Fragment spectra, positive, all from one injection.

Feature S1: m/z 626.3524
270.145=100[C12H20N3O4+] 173.092=35[C7H13N2O3+] 240.134=34[C11H18N3O3+] 116.071=26[C5H10NO2+] 143.118=23[C7H15N2O+] 155.081=23[C7H11N2O2+] 171.113=15[C8H15N2O2+] 339.202=13 258.145=9[C11H20N3O4+] 86.097=7[C5H12N+] 159.113=7[C7H15N2O2+] 311.208=6 626.351=5[C28H48N7O9+ (precursor)] 127.087=4[C6H11N2O+] 294.181=4[C15H24N3O3+] 329.218=2 357.213=2 197.165=2 183.113=2 293.197=2 141.102=2 213.124=1 75.056=1 321.193=1.
Call: C28H48N7O9+; most likely C28H47N7O9 as [M+H]+. No structure assigned. Class: Polypeptides. RT 3.0 min.

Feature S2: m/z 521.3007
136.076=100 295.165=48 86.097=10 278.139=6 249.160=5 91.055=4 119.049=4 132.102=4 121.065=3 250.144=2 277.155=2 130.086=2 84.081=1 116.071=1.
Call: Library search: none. Ranked ion formulas (unconfirmed): C31H41N2O5+ 0.18. Low-mass fragments fit 86.097 C5H12N+. RT 3.0 min.

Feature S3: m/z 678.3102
171.076=100[C7H11N2O3+] 86.061=76[C4H8NO+] 678.309=76[C30H44N7O11+ (precursor)] 242.113=66[C10H16N3O4+] 120.081=62[C8H10N+] 357.140=34 233.128=27[C13H17N2O2+] 143.082=27[C6H11N2O2+] 261.123=24[C14H17N2O3+] 361.187=23 318.145=23 504.209=21[C23H30N5O8+ loss of C7H14N2O3] 531.241=20[C21H35N6O10+ loss of C9H9NO] 389.182=16 214.119=16[C9H16N3O3+] 226.118=15[C10H16N3O3+] 290.134=14[C11H20N3O6+] 118.086=10[C5H12NO2+] 513.231=9 145.061=9[C5H9N2O3+] 173.056=9[C6H9N2O4+] 660.299=9[C30H42N7O10+ loss of H2O] 272.124=8[C11H18N3O5+] 129.066=7[C5H9N2O2+] 175.108=7[C7H15N2O3+] 260.124=6[C10H18N3O5+] 414.162=6[C16H24N5O8+] 129.102=6[C6H13N2O+].
Call: C30H44N7O11+; most likely C30H43N7O11 as [M+H]+. No structure assigned. Class: Polypeptides. RT 3.0 min.

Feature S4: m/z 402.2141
402.214=100[C20H28N5O4+ (precursor)] 112.087=31[C5H10N3+] 193.145=16[C10H17N4+] 169.097=14[C8H13N2O2+] 221.140=9 128.082=5[C5H10N3O+] 136.112=4[C9H14N+] 291.134=4[C15H19N2O4+ loss of C5H9N3] 356.160=3[C19H22N3O4+ loss of CH6N2] 181.134=3[C10H17N2O+] 178.134=3[C10H16N3+] 204.113=3[C11H14N3O+ loss of C9H14N2O3] 200.107=3[C13H14NO+] 195.161=2[C10H19N4+] 343.166=2[C19H23N2O4+ loss of CH5N3] 176.118=2[C10H14N3+] 86.097=2[C5H12N+] 161.071=2[C9H9N2O+] 84.081=2[C5H10N+] 179.118=2[C10H15N2O+] 141.102=2[C7H13N2O+] 161.107=2[C10H13N2+] 162.091=2[C10H12NO+] 297.160=2[C18H21N2O2+ loss of C2H7N3O2] 385.187=1[C20H25N4O4+ loss of NH3] 299.176=1[C18H23N2O2+ loss of C2H5N3O2] 186.103=1 356.202=1.
Call: C20H28N5O4+; most likely C20H27N5O4 as [M+H]+. No structure assigned. Class: Carboxylic acids and derivatives. RT 3.0 min.

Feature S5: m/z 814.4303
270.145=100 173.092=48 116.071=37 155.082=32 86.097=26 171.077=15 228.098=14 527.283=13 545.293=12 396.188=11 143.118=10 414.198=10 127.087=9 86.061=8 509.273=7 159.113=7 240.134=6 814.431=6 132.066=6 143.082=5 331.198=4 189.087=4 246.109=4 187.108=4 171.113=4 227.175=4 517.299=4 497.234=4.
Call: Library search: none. No confident formula. Low-mass fragments fit 173.092 C7H13N2O3+, 171.077 C7H11N2O3+, 159.113 C7H15N2O2+, 143.082 C6H11N2O2+, 132.066 C5H10NO3+, 127.087 C6H11N2O+, 116.071 C5H10NO2+, 86.097 C5H12N+, 86.061 C4H8NO+. Often a marker: 86.097 (leucine or isoleucine immonium); isomers are possible. RT 3.0 min.

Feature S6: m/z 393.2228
114.092=100[C6H12NO+] 309.181=97[C16H25N2O4+ loss of CH8O4] 273.181=67[C13H25N2O4+ loss of C4H8O4] 86.097=35[C5H12N+] 197.129=25[C10H17N2O2+ loss of C7H16O6] 357.202=25[C17H29N2O6+ loss of 2 H2O] 231.170=25[C11H23N2O3+ loss of C6H10O5] 150.091=18[C9H12NO+] 375.208=16 339.191=14[C17H27N2O5+ loss of 3 H2O] 164.107=12[C10H14NO+] 84.081=11[C5H10N+] 210.113=11[C11H16NO3+ loss of C6H17NO5] 132.102=10[C6H14NO2+] 234.129=9 216.124=9[C10H18NO4+ loss of C7H15NO4] 227.176=9[C12H23N2O2+ loss of C5H10O6] 196.097=9[C10H14NO3+ loss of C7H19NO5] 263.175=8[C15H23N2O2+ loss of C2H10O6] 209.129=8[C11H17N2O2+ loss of C6H16O6] 174.088=8 174.112=8[C8H16NO3+] 120.081=7[C8H10N+] 136.076=6[C8H10NO+] 198.113=6[C10H16NO3+ loss of C7H17NO5] 128.107=6[C7H14NO+] 210.149=6[C12H20NO2+ loss of C5H13NO6] 262.125=5.
Call: Tentative composition C17H33N2O8+. RT 3.1 min.

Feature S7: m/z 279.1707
86.097=100[C5H12N+ loss of C10H11NO3] 166.086=15[C9H12NO2+ loss of C6H11NO] 120.081=15[C8H10N+ loss of C7H13NO3] 279.170=6[C15H23N2O3+ (precursor)] 150.091=5[C9H12NO+ loss of C6H11NO2] 233.165=1.
Call: [M+H]+ of C15H22N2O3; probably H-Leu-Phe-OH, CC(C)CC(N)C(=O)NC(Cc1ccccc1)C(=O)O or a near isomer. Class: Carboxylic acids and derivatives. RT 3.1 min.
Possible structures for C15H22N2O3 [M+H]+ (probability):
13% H-Leu-Phe-OH, CC(C)CC(N)C(=O)NC(Cc1ccccc1)C(=O)O
6% H-Ile-Phe, CCC(C)C(N)C(=O)NC(Cc1ccccc1)C(=O)O
81% something else

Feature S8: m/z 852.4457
171.076=100[C7H11N2O3+] 183.149=79[C10H19N2O+] 682.341=63 245.113=62[C10H17N2O5+] 86.061=50[C4H8NO+] 353.219=48 143.082=34[C6H11N2O2+] 438.235=28 132.066=27[C5H10NO3+] 268.130=24 381.213=22 410.239=20 608.341=17 852.446=17[C38H62N9O13+ (precursor)] 302.135=16 211.144=15[C11H19N2O2+] 155.082=15[C7H11N2O2+] 86.097=11[C5H12N+] 551.323=10 127.087=10[C6H11N2O+] 512.271=10 580.346=9 240.171=9[C12H22N3O2+] 268.166=9[C13H22N3O3+] 115.087=8[C5H11N2O+] 285.156=8 239.139=7[C12H19N2O3+] 183.077=7[C8H11N2O3+].
Call: C38H62N9O13+; most likely C38H61N9O13 as [M+H]+. No structure assigned. RT 3.1 min.

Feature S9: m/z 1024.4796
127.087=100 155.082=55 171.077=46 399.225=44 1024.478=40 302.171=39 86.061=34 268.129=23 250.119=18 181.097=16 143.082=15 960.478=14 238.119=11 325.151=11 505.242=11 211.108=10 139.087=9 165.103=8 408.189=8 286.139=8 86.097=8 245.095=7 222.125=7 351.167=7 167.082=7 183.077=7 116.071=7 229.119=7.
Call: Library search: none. No confident formula. Low-mass fragments fit 171.077 C7H11N2O3+, 143.082 C6H11N2O2+, 127.087 C6H11N2O+, 116.071 C5H10NO2+, 86.097 C5H12N+, 86.061 C4H8NO+. RT 3.1 min.

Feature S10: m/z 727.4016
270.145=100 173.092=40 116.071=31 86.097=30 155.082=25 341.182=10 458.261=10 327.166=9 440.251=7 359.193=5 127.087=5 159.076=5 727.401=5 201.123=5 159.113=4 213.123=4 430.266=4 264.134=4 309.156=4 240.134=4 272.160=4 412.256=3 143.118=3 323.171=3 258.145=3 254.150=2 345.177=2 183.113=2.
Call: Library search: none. No confident formula. Low-mass fragments fit 173.092 C7H13N2O3+, 116.071 C5H10NO2+, 86.097 C5H12N+. Often a marker: 86.097 (leucine or isoleucine immonium); isomers are possible. RT 3.1 min.

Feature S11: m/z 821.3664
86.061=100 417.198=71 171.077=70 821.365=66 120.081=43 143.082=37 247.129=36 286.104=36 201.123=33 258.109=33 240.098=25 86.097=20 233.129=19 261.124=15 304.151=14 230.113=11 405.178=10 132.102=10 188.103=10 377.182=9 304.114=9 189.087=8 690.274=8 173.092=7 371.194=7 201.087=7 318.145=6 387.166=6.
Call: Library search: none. No confident formula. Low-mass fragments fit 171.077 C7H11N2O3+, 143.082 C6H11N2O2+, 132.102 C6H14NO2+, 120.081 C8H10N+, 86.097 C5H12N+, 86.061 C4H8NO+. Often a marker: 120.081 (phenylalanine immonium), 86.097 (leucine or isoleucine immonium); isomers are possible. RT 3.1 min.

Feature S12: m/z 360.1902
360.192=100[C19H26N3O4+ (precursor)] 263.139=90[C14H19N2O3+ loss of C5H7NO] 84.081=61[C5H10N+] 217.134=55[C13H17N2O+ loss of C6H9NO3] 195.113=44[C10H15N2O2+ loss of C9H11NO2] 86.097=40[C5H12N+] 167.118=35[C9H15N2O+ loss of C10H11NO3] 245.129=25[C14H17N2O2+ loss of C5H9NO2] 201.114=20[C13H15NO+•] 120.081=19[C8H10N+] 186.091=18[C12H12NO+ loss of C7H14N2O3] 116.071=18[C5H10NO2+] 150.091=17[C9H12NO+] 343.165=16[C19H23N2O4+ loss of NH3] 82.066=14[C5H8N+] 247.129=13 213.123=11[C10H17N2O3+ loss of C9H9NO] 314.185=8[C18H24N3O2+ loss of CH2O2] 126.055=8[C6H8NO2+] 98.061=8[C5H8NO+] 166.086=7[C9H12NO2+ loss of C10H14N2O2] 229.119=6[C10H17N2O4+ loss of C9H9N] 185.165=6[C10H21N2O+ loss of C9H5NO3] 342.182=6[C19H24N3O3+ loss of H2O] 134.097=5[C9H12N+] 132.102=5[C6H14NO2+] 231.170=5 149.107=4[C9H13N2+].
Call: C19H26N3O4+; most likely C19H25N3O4 as [M+H]+. No structure assigned. RT 3.1 min.
Possible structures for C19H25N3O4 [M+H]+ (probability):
21% Pro-Pro-Phe, O=C(O)C(Cc1ccccc1)NC(=O)C1CCCN1C(=O)C1CCCN1
79% something else

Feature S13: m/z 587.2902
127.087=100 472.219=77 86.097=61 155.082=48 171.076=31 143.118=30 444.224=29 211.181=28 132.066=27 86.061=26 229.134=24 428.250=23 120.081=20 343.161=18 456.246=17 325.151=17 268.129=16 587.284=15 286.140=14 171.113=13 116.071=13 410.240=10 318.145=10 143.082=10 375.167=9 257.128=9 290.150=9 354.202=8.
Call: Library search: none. No confident formula. Low-mass fragments fit 171.076 C7H11N2O3+, 143.082 C6H11N2O2+, 132.066 C5H10NO3+, 127.087 C6H11N2O+, 120.081 C8H10N+, 116.071 C5H10NO2+, 86.097 C5H12N+, 86.061 C4H8NO+. Often a marker: 120.081 (phenylalanine immonium), 86.097 (leucine or isoleucine immonium); isomers are possible. RT 3.1 min.

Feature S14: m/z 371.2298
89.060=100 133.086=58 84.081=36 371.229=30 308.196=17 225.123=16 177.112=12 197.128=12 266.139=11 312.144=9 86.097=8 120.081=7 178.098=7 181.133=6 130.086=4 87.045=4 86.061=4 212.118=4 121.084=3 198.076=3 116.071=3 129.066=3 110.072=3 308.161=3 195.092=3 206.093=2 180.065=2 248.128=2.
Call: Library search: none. Ranked ion formulas (unconfirmed): C17H31N4O5+ 0.35. Low-mass fragments fit 120.081 C8H10N+, 89.060 C4H9O2+, 86.097 C5H12N+, 84.081 C5H10N+. Often a marker: 89.060 (polyethylene glycol unit), 84.081 (lysine or pipecolate immonium); isomers are possible. RT 3.1 min.

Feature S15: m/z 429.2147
429.213=100[C22H29N4O5+ (precursor)] 191.118=51[C11H15N2O+] 84.081=41[C5H10N+] 236.139=38[C12H18N3O2+ loss of C10H11NO3] 219.113=38[C12H15N2O2+] 412.187=37[C22H26N3O5+ loss of NH3] 328.129=20[C17H18N3O4+ loss of C5H11NO] 86.097=16[C5H12N+] 264.134=15[C13H18N3O3+ loss of C9H11NO2] 153.066=12[C7H9N2O2+] 247.107=10[C13H15N2O3+ loss of C9H14N2O2] 151.087=9[C8H11N2O+] 231.170=7[C11H23N2O3+ loss of C11H6N2O2] 218.129=7[C12H16N3O+] 120.081=5[C8H10N+] 152.045=5[C6H6N3O2+] 82.066=5[C5H8N+] 227.118=4[C14H15N2O+] 383.208=4[C21H27N4O3+ loss of CH2O2] 199.087=4[C12H11N2O+] 182.118=4[C10H16NO2+] 245.092=4[C13H13N2O3+ loss of C9H16N2O2] 366.181=4[C21H24N3O3+ loss of CH5NO2] 116.071=4[C5H10NO2+] 255.112=3[C15H15N2O2+ loss of C7H14N2O3] 108.081=3[C7H10N+] 207.113=3[C11H15N2O2+] 125.071=3[C6H9N2O+].
Call: Tentative composition C22H29N4O5+. RT 3.1 min.

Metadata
Source: Alteromonas
Instrument: Q Exactive
Extract: PPL SPE, not acidified
Genotype: wild type
Medium: iron-supplemented medium
Dataset: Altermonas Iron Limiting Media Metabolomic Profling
